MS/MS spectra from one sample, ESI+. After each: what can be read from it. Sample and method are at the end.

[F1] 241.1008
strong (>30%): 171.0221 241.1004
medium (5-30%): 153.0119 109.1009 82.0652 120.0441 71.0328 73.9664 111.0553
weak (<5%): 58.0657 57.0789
Candidate ion formulas, none certain: C11H17N2O2S+ (80% of fragment height). Top candidate: [M+H]+ of C11H16N2O2S. If C11H17N2O2S+: fragments: 171.0221 C6H7N2O2S+, 153.0119 C6H5N2OS+, 120.0441 C7H6NO+, 111.0553 C5H7N2O+, 109.1009 C8H13+, 82.0652 C5H8N+, 58.0657 C3H8N+. RT 3.3 min.

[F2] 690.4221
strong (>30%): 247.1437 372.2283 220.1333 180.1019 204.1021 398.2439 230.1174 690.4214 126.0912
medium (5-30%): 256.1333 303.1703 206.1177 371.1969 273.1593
Low-mass fragments fit 126.0912 C7H12NO+. RT 4.4 min.

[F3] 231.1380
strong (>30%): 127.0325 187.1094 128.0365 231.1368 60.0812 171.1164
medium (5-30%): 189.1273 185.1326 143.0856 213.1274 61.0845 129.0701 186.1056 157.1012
Composition C15H19O2+; not identified further. RT 4.2 min.

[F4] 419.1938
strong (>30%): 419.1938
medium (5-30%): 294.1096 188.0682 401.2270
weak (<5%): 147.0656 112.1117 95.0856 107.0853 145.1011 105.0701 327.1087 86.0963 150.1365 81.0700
Best ion formula, uncertain: C23H28N2NaO4+. RT 4.4 min.
Peaks: 419.1938: C23H28N2NaO4+ (precursor) | 294.1096: C16H17NNaO3+ | 188.0682: C9H11NNaO2+ | 147.0656: C6H11O4+ | 145.1011: C11H13+ | 112.1117: C7H14N+ | 107.0853: C8H11+ | 105.0701: C8H9+ | 95.0856: C7H11+ | 86.0963: C5H12N+ | 81.0700: C6H9+

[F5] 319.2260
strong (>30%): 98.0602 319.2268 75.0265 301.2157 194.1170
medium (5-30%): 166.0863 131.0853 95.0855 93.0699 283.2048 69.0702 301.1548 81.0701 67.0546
Best ion formula, uncertain: C20H31O3+. RT 3.9 min.
Peaks: 319.2268: C20H31O3+ (precursor) | 301.2157: C20H29O2+ loss of H2O | 283.2048: C20H27O+ loss of 2 H2O | 131.0853: C10H11+ | 95.0855: C7H11+ | 93.0699: C7H9+ | 81.0701: C6H9+ | 69.0702: C5H9+ | 67.0546: C5H7+

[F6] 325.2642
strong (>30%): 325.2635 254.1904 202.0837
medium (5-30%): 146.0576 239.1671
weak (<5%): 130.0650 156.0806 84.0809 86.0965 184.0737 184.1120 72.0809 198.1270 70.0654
Best ion formula, uncertain: C22H33N2+. RT 3.3 min.
Peaks: 325.2635: C22H33N2+ (precursor) | 254.1904: C18H24N+ loss of C4H9N | 239.1671: C17H21N+• | 198.1270: C14H16N+ | 184.1120: C13H14N+ | 156.0806: C11H10N+ | 130.0650: C9H8N+ | 86.0965: C5H12N+ | 84.0809: C5H10N+ | 72.0809: C4H10N+ | 70.0654: C4H8N+

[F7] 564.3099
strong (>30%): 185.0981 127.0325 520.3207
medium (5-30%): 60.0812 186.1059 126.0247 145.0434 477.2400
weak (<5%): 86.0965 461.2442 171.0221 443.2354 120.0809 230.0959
Precursor loses CO2 to 520.3207. Low-mass fragments fit 60.0812 C3H10N+. Candidate ion formulas, none certain: C29H46N3O6S+ (91% of fragment height). RT 3.7 min.

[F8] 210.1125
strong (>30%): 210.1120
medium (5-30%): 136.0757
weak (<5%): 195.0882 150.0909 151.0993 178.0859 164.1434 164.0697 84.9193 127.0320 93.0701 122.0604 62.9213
Likely formula C11H15NO3 ([M+H]+, ion C11H16NO3+). RT 3.5 min.
Ranked candidates for C11H15NO3 [M+H]+: methyl 2-[4-(dimethylamino)phenyl]-2-hydroxyacetate, COC(=O)C(O)c1ccc(N(C)C)cc1 (0.10) | not listed (0.90)
Peaks: 210.1120: C11H16NO3+ (precursor) | 195.0882: C10H13NO3+• | 178.0859: C10H12NO2+ loss of CH4O | 164.0697: C9H10NO2+ loss of C2H6O | 151.0993: C9H13NO+• | 150.0909: C9H12NO+ loss of C2H4O2 | 136.0757: C8H10NO+ loss of C3H6O2 | 122.0604: C7H8NO+ loss of C4H8O2 | 93.0701: C7H9+

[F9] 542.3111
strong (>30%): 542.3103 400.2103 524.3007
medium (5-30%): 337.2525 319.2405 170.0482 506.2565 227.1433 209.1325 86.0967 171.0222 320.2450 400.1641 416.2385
Precursor loses H2O to 524.3007. Low-mass fragments fit 86.0967 C5H12N+. RT 4.1 min.

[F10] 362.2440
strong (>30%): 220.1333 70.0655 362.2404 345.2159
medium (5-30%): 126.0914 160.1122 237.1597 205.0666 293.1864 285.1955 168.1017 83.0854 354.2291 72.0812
Best ion formula, uncertain: C20H32N3O3+. RT 3.4 min.
Peaks: 362.2404: C20H32N3O3+ (precursor) | 293.1864: C16H25N2O3+ loss of C4H7N | 285.1955: C18H25N2O+ loss of C2H7NO2 | 237.1597: C13H21N2O2+ | 220.1333: C13H18NO2+ | 168.1017: C9H14NO2+ | 160.1122: C11H14N+ | 126.0914: C7H12NO+ | 83.0854: C6H11+ | 72.0812: C4H10N+ | 70.0655: C4H8N+

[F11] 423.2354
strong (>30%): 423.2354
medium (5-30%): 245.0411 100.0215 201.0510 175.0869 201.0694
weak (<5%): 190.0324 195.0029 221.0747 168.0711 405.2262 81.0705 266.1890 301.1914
Best ion formula, uncertain: C21H36NaO7+. Another ion of the same compound would help confirm this. RT 4.3 min.

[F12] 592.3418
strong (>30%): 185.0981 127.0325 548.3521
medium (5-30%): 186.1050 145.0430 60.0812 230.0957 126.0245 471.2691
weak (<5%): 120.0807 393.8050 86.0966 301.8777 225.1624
Precursor loses CO2 to 548.3521. Low-mass fragments fit 60.0812 C3H10N+. RT 4.2 min.

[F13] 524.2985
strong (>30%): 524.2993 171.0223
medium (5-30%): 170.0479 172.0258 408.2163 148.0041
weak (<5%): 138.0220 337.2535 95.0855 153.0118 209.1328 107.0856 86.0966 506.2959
Best ion formula, uncertain: C29H43NNaO6+. Another ion of the same compound would help confirm this. RT 4.2 min.
Peaks: 524.2993: C29H43NNaO6+ (precursor) | 337.2535: C24H33O+ | 209.1328: C16H17+ | 107.0856: C8H11+ | 95.0855: C7H11+ | 86.0966: C5H12N+

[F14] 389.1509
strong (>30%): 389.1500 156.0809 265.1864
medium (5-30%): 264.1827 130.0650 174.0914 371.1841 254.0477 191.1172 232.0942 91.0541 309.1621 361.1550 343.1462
Precursor loses CO to 361.1550, CH2O2 to 343.1462. Low-mass fragments fit 156.0809 C11H10N+, 130.0650 C9H8N+, 91.0541 C7H7+. RT 3.8 min.

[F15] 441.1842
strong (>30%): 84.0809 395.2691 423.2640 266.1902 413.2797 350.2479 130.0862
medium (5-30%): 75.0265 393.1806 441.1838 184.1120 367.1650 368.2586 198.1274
Precursor loses CH4S to 393.1806. Low-mass fragments fit 130.0862 C6H12NO2+, 84.0809 C5H10N+. RT 4.4 min.

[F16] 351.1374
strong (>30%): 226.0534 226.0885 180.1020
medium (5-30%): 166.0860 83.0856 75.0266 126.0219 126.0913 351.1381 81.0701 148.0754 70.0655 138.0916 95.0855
Best ion formula, uncertain: C17H23N2O4S+. RT 3.7 min.
Peaks: 351.1381: C17H23N2O4S+ (precursor) | 226.0534: C10H12NO3S+ | 180.1020: C10H14NO2+ | 166.0860: C9H12NO2+ | 148.0754: C9H10NO+ | 138.0916: C8H12NO+ | 126.0913: C7H12NO+ | 126.0219: C2H8NO3S+ | 95.0855: C7H11+ | 83.0856: C6H11+ | 81.0701: C6H9+ | 75.0266: C3H7S+ | 70.0655: C4H8N+

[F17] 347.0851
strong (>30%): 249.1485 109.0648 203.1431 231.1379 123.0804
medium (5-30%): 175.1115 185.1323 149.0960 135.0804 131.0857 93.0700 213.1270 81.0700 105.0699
Low-mass fragments fit 135.0804 C9H11O+, 131.0857 C10H11+, 123.0804 C8H11O+, 109.0648 C7H9O+, 105.0699 C8H9+, 93.0700 C7H9+, 81.0700 C6H9+. RT 4.4 min.

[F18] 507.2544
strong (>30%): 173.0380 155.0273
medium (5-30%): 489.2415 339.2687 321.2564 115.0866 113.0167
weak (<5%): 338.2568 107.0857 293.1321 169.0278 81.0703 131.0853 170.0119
Likely formula C26H38N2O6S ([M+H]+, ion C26H39N2O6S+). Likely class: Fatty Acyls. RT 4.1 min.
Peaks: 489.2415: C26H37N2O5S+ loss of H2O | 339.2687: C24H35O+ | 155.0273: C6H7N2OS+ | 115.0866: C5H11N2O+ | 113.0167: C4H5N2S+

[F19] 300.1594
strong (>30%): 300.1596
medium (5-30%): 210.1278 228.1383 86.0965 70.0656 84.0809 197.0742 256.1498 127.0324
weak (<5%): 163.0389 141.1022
Best ion formula, uncertain: C18H22NO3+. RT 3.3 min.
Peaks: 300.1596: C18H22NO3+ (precursor) | 228.1383: C15H18NO+ loss of C3H4O2 | 210.1278: C15H16N+ loss of C3H6O3 | 163.0389: C9H7O3+ | 86.0965: C5H12N+ | 84.0809: C5H10N+ | 70.0656: C4H8N+

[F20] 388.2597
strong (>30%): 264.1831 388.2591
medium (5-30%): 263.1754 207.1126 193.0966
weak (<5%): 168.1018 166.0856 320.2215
Candidate ion formulas, none certain: C22H34N3O3+ (85% of fragment height). Top candidate: [M+H]+ of C22H33N3O3. If C22H34N3O3+: fragment formulas: 263.1754 C15H23N2O2+, 207.1126 C11H15N2O2+, 193.0966 C10H13N2O2+. RT 3.8 min.

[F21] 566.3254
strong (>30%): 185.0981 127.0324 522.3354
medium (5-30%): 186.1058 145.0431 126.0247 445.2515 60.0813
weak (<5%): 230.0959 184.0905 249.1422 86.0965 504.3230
Precursor loses CO2 to 522.3354. Low-mass fragments fit 60.0813 C3H10N+. Candidate ion formulas, none certain: C29H48N3O6S+ (98% of fragment height). RT 3.9 min.

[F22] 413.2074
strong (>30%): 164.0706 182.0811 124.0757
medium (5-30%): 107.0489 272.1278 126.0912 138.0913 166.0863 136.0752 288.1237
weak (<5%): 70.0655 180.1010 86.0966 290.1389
Likely formula C23H28N2O5 ([M+H]+, ion C23H29N2O5+). RT 3.7 min.
Peaks: 288.1237: C16H18NO4+ | 272.1278: C16H18NO3+ | 182.0811: C9H12NO3+ | 166.0863: C9H12NO2+ | 164.0706: C9H10NO2+ | 138.0913: C8H12NO+ | 136.0752: C8H10NO+ | 126.0912: C7H12NO+ | 124.0757: C7H10NO+ | 107.0489: C7H7O+ | 70.0655: C4H8N+

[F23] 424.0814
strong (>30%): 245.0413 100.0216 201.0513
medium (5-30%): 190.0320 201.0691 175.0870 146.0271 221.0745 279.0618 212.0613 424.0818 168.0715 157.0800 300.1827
Candidate ion formulas, none certain: C17H18N3O8S+ (93% of fragment height). Top candidate: [M+H]+ of C17H17N3O8S. If C17H18N3O8S+: fragments: 279.0618 C12H11N2O6+, 245.0413 C8H9N2O7+, 221.0745 C11H13N2OS+, 201.0513 C7H9N2O5+, 190.0320 C10H8NOS+, 175.0870 C10H11N2O+, 157.0800 C7H13N2S+, 146.0271 C5H8NO2S+, 100.0216 C4H6NS+. RT 4.3 min.

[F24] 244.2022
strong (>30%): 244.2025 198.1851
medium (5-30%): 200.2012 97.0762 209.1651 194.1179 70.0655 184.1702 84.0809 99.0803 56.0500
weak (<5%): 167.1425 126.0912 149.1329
Precursor loses H2O + NH3 to 209.1651. Low-mass fragments fit 149.1329 C11H17+, 126.0912 C7H12NO+, 99.0803 C6H11O+, 97.0762 C5H9N2+, 84.0809 C5H10N+, 70.0655 C4H8N+, 56.0500 C3H6N+. Candidate ion formulas, none certain: C12H26N3O2+ (84% of fragment height). RT 3.4 min.

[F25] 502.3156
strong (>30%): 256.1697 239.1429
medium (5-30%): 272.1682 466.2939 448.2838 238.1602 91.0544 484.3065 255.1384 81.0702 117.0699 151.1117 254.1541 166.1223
Best ion formula, uncertain: C29H44NO6+. RT 4.1 min.
Peaks: 484.3065: C29H42NO5+ loss of H2O | 466.2939: C29H40NO4+ loss of 2 H2O | 448.2838: C29H38NO3+ loss of 3 H2O | 256.1697: C17H22NO+ | 255.1384: C17H19O2+ | 254.1541: C17H20NO+ | 239.1429: C17H19O+ | 166.1223: C10H16NO+ | 151.1117: C10H15O+ | 117.0699: C9H9+ | 91.0544: C7H7+ | 81.0702: C6H9+

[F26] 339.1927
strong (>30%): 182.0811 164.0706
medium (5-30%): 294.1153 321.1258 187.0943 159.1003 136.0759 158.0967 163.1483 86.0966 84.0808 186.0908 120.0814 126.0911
Composition C20H28NaO3+; not identified further. Another ion of the same compound would help confirm this. Some main peaks are unassigned, so the spectrum may be mixed. RT 3.4 min.

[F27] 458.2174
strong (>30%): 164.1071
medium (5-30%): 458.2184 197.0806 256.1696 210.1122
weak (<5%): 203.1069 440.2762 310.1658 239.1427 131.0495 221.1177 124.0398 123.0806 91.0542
Best ion formula, uncertain: C25H32NO7+. RT 4.1 min.
Ranked candidates for C25H31NO7 [M+H]+: CC(OCc1ccccc1)C(NC(=O)OC(C)(C)C)C(=O)OCc1ccc(CC(=O)O)cc1 (0.31) | CC(C)(C)OC(=O)NC(CCOCc1ccccc1)C(=O)OCc1ccc(CC(=O)O)cc1 (0.09) | not listed (0.60)
Peaks: 458.2184: C25H32NO7+ (precursor) | 310.1658: C16H24NO5+ | 256.1696: C17H22NO+ | 239.1427: C17H19O+ | 221.1177: C13H17O3+ | 210.1122: C11H16NO3+ | 203.1069: C13H15O2+ | 197.0806: C10H13O4+ | 164.1071: C10H14NO+ | 131.0495: C9H7O+

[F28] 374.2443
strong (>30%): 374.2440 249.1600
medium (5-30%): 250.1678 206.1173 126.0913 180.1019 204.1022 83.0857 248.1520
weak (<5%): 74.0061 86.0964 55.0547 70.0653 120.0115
Likely formula C21H31N3O3 ([M+H]+, ion C21H32N3O3+). A better scan would help confirm this. RT 3.5 min.
Peaks: 374.2440: C21H32N3O3+ (precursor) | 250.1678: C14H22N2O2+• | 249.1600: C14H21N2O2+ | 248.1520: C14H20N2O2+• | 206.1173: C12H16NO2+ | 204.1022: C12H14NO2+ | 180.1019: C10H14NO2+ | 126.0913: C7H12NO+ | 86.0964: C5H12N+ | 83.0857: C6H11+ | 70.0653: C4H8N+ | 55.0547: C4H7+

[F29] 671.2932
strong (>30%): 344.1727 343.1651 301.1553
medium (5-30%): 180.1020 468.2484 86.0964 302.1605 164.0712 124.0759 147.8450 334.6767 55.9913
Low-mass fragments fit 124.0759 C7H10NO+, 86.0964 C5H12N+. RT 4.3 min.

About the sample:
Source given for the study: environmental samples
Instrument: Q Exactive
Study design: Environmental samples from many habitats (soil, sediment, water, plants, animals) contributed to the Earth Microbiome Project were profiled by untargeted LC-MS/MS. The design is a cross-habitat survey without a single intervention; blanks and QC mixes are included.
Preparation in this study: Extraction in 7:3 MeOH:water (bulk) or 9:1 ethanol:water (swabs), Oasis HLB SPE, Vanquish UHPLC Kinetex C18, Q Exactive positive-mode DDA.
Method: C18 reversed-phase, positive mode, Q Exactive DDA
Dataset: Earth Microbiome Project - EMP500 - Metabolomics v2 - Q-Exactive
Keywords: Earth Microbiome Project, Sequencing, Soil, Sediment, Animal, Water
